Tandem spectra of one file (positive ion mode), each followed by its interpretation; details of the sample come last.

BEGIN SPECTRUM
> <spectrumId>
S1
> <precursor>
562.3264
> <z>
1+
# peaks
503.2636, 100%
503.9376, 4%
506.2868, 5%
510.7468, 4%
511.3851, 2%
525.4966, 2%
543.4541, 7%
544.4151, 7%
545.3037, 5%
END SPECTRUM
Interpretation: Ion formula C26H54KNO7P+; adduct and structure open. This scan alone may not settle the call. Much of the strong signal is not assigned to this ion. Retention 9.2 min.

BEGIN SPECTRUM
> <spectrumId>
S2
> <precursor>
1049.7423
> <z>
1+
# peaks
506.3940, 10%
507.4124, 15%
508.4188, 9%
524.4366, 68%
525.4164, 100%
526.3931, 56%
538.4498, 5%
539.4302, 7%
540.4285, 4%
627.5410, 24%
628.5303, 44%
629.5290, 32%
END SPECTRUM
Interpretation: Ion formula C52H109N2O14P2+; adduct and structure open. The selected precursor is its M+2 isotope peak. Retention 9.2 min.

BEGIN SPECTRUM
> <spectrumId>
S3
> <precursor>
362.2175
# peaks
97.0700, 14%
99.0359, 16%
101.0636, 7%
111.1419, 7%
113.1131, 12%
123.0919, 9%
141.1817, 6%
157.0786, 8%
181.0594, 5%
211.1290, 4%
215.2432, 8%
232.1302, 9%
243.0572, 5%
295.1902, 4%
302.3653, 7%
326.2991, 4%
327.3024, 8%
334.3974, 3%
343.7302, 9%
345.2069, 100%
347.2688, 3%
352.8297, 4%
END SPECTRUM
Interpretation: Ion formula C17H32NO7+; adduct and structure open. This scan alone may not settle the call. Retention 9.3 min.

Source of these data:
MS platform: LTQ Velos ETD
Method: LC-MS/MS lipidomics positive mode
Run type: pooled QC
Data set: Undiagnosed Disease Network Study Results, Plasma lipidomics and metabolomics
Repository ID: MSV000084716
